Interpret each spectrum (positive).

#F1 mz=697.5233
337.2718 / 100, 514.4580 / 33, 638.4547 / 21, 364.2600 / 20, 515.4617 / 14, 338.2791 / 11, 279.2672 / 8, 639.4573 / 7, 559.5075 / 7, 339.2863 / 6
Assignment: Composition C37H75N2NaO6P+; not identified further. Estimated probability 0.92. Elutes at 10.1 min.
Fragment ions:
- 279.2672 C19H35O+

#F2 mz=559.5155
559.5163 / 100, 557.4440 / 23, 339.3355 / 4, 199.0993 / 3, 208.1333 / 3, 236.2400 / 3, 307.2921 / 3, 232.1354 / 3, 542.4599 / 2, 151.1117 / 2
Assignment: Composition C34H68N2NaO2+; not identified further. Another ion of the same compound would help confirm this. Elutes at 10.1 min.

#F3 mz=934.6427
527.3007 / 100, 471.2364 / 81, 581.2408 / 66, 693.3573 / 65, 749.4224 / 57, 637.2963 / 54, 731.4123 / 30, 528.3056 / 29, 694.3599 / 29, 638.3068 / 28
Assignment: Tentative composition C56H88NO10+. Another ion of the same compound would help confirm this. Estimated probability 0.65. Elutes at 10.1 min.
Fragment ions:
- 749.4224 C44H61O10+
- 693.3573 C40H53O10+
- 638.3068 C36H46O10+•
- 637.2963 C36H45O10+
- 527.3007 C34H41NO4+•
- 471.2364 C27H35O7+

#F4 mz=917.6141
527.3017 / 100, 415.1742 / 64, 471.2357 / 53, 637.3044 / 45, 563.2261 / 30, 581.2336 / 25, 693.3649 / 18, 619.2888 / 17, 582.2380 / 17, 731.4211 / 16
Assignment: Tentative composition C56H85O10+. This scan alone may not settle the call. Elutes at 10.1 min.

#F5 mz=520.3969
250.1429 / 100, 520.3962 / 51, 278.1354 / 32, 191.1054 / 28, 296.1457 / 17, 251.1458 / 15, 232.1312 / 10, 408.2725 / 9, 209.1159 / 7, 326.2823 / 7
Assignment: Candidate ion formulas, none certain: C31H54NO5+ 0.69. If C31H54NO5+: assigned ions: 408.2725 C23H38NO5+, 326.2823 C23H36N+, 296.1457 C15H22NO5+, 278.1354 C15H20NO4+, 250.1429 C14H20NO3+, 232.1312 C14H18NO2+, 209.1159 C12H17O3+, 191.1054 C12H15O2+. Elutes at 10.1 min.

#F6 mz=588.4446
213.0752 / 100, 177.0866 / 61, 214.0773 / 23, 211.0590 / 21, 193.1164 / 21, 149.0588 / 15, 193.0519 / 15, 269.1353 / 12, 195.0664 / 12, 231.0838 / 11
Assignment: Likely formula C32H58O8 ([M+NH4]+, ion C32H62NO8+). This scan alone may not settle the call. Estimated probability 0.81. Elutes at 10.2 min.
Chance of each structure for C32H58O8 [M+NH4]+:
- tris(2-ethylhexyl) 2-acetyloxypropane-1,2,3-tricarboxylate, CCCCC(CC)COC(=O)CC(CC(=O)OCC(CC)CCCC)(OC(C)=O)C(=O)OCC(CC)CCCC 20%
- something else 80%
Fragment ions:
- 269.1353 C14H21O5+
- 231.0838 C10H15O6+
- 213.0752 C10H13O5+
- 211.0590 C10H11O5+
- 195.0664 C13H9NO+•
- 149.0588 C9H9O2+

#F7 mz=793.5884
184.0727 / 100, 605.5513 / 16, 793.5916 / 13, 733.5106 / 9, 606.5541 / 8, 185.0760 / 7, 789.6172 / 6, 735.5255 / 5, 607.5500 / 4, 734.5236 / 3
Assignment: A weak lead: PC O-38:6, C46H82NO7P, [M+H]+. What was isolated is the M+1 isotope of that ion. Estimated probability 0.62. Elutes at 10.2 min.

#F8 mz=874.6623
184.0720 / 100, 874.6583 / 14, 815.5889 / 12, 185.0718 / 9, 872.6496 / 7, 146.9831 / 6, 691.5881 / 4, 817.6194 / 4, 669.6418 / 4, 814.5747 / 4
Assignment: A weak lead: PC O-44:7, C52H92NO7P, [M+H]+. This scan alone may not settle the call. Estimated probability 0.69. Elutes at 10.2 min.
Fragment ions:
- 874.6583 precursor
- 815.5889 C49H84O7P+
- 146.9831 C4H4O4P+

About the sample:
Source: Homo sapiens
Mass spectrometer: maXis
This injection: clinical group: cystic fibrosis; extract: ethyl acetate and methanol; method: Bruker maXis Impact II, C18 reversed-phase LC-MS/MS; material: sputum
Dataset: Longitudinal CF Sputum Samples
Repository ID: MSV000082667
